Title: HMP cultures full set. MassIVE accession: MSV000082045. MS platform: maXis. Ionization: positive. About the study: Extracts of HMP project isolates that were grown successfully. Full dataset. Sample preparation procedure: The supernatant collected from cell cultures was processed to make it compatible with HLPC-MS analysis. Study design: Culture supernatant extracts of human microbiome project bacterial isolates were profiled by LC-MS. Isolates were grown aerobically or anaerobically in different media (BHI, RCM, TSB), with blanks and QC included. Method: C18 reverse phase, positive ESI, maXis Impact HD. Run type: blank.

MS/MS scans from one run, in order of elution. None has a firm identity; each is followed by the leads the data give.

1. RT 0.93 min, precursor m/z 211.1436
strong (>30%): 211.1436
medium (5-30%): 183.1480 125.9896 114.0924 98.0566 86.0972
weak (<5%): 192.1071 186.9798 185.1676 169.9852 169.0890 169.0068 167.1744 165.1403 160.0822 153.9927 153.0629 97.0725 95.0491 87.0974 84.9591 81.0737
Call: [M+H]+ of C11H18N2O2; a weak lead is Cyclo(proline-leucine), CC(C)CC1NC(=O)C2CCCN2C1=O or something close to it.

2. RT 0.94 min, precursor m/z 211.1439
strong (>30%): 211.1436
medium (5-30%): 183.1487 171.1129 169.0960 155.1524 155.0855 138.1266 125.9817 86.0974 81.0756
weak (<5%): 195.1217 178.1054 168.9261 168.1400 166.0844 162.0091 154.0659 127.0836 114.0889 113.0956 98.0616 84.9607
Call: [M+H]+ of C11H18N2O2; a weak lead is Cyclo(proline-leucine), CC(C)CC1NC(=O)C2CCCN2C1=O or something close to it.

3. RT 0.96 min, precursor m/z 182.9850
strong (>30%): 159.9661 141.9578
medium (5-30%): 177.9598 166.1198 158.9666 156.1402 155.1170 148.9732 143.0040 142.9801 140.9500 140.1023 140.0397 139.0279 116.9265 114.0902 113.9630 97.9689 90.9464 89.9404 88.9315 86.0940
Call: Reads as inorganic or metal-containing ion. This scan alone may not settle the call.

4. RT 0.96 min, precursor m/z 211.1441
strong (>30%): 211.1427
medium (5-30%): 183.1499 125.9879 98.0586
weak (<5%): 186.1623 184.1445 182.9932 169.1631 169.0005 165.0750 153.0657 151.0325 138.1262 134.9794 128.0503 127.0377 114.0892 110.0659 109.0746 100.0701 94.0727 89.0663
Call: [M+H]+ of C11H18N2O2; a weak lead is Cyclo(proline-leucine), CC(C)CC1NC(=O)C2CCCN2C1=O or something close to it.

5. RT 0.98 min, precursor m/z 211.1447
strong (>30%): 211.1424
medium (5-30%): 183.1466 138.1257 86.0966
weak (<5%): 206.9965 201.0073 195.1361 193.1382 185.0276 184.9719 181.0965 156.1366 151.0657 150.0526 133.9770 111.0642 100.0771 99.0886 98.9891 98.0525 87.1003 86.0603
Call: Composition C11H19N2O2+; not identified further.

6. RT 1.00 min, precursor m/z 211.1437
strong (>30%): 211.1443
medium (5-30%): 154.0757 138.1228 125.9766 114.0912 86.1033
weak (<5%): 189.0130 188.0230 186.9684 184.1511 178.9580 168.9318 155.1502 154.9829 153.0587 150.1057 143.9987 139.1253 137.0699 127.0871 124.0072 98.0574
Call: Composition C11H19N2O2+; not identified further.

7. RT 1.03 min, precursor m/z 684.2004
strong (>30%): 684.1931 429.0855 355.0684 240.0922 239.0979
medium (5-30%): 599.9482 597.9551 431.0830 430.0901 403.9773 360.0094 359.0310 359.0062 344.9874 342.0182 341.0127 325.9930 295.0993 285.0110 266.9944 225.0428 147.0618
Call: Unassigned.

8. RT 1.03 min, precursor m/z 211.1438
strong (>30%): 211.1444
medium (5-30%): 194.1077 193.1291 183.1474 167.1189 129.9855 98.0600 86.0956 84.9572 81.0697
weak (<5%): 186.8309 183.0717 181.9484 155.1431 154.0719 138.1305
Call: [M+H]+ of C11H18N2O2; a weak lead is Cyclo(proline-leucine), CC(C)CC1NC(=O)C2CCCN2C1=O or something close to it.

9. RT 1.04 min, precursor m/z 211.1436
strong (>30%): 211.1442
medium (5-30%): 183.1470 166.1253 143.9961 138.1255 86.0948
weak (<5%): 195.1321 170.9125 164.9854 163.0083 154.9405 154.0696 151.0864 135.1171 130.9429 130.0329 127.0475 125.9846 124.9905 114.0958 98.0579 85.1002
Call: Composition C11H19N2O2+; not identified further.

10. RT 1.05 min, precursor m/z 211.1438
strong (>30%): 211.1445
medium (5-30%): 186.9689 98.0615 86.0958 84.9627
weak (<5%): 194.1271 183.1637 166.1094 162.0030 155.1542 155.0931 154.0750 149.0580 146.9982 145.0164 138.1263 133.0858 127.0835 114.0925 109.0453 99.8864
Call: [M+H]+ of C11H18N2O2; a weak lead is Cyclo(proline-leucine), CC(C)CC1NC(=O)C2CCCN2C1=O or something close to it.

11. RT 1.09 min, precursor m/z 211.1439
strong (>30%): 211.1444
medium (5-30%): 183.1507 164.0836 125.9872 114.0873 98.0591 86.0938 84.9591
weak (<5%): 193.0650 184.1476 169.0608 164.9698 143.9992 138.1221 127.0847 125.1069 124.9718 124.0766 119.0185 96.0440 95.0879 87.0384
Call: Composition C11H19N2O2+; not identified further.

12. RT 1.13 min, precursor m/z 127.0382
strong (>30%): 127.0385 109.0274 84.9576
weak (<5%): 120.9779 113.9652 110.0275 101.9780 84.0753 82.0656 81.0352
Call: Best ion formula, uncertain: C6H7O3+. This scan alone may not settle the call.

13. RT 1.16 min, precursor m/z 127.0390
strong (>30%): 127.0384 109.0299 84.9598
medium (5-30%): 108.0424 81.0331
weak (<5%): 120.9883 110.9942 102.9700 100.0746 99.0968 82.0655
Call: Composition C6H7O3+; not identified further.

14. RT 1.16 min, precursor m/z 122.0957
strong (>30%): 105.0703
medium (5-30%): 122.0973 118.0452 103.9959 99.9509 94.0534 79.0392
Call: Best ion formula, uncertain: C8H12N+.
Fragment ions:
  122.0973 = precursor
  105.0703 = C8H9+ loss of NH3

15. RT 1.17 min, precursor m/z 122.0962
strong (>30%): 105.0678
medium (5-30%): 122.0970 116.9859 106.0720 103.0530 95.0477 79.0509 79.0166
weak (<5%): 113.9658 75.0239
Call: Composition C8H12N+; not identified further. This scan alone may not settle the call.

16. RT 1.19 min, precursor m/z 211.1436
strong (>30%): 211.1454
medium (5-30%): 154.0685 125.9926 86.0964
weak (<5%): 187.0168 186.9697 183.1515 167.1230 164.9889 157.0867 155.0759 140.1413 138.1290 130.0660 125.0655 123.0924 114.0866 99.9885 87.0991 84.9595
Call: Fragments with one fitting formula: 123.0924 C7H11N2+, 86.0964 C5H12N+. Often a marker: 86.0964 (leucine or isoleucine immonium); isomers are possible.

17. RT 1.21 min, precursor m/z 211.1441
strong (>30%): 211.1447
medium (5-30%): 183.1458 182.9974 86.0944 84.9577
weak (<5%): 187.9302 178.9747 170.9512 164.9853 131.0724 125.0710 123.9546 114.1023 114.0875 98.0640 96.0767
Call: Ion C11H19N2O2+, likely [M+H]+ of C11H18N2O2; structure open.

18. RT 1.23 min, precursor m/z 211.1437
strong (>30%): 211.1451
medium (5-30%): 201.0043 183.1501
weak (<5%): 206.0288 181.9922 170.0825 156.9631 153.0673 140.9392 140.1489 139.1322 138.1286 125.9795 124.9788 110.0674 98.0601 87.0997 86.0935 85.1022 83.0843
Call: Best ion formula, uncertain: C11H19N2O2+.

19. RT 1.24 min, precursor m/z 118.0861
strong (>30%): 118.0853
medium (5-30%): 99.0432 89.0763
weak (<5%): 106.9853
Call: Best ion formula, uncertain: C5H12NO2+.

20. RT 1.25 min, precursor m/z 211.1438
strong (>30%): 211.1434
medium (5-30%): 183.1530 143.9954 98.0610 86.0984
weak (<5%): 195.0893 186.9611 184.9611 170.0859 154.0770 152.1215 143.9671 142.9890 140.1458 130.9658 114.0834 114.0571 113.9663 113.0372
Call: Ion C11H19N2O2+, likely [M+H]+ of C11H18N2O2; structure open.

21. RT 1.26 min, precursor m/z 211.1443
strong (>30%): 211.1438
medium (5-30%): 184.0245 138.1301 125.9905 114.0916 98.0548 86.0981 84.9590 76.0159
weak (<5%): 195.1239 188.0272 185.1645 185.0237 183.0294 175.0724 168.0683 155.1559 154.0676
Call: Best ion formula, uncertain: C11H19N2O2+.

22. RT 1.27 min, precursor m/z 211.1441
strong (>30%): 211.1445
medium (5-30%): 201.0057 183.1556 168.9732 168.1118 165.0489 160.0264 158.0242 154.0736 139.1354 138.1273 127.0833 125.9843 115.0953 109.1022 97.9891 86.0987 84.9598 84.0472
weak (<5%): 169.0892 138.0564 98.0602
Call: Best ion formula, uncertain: C11H19N2O2+.
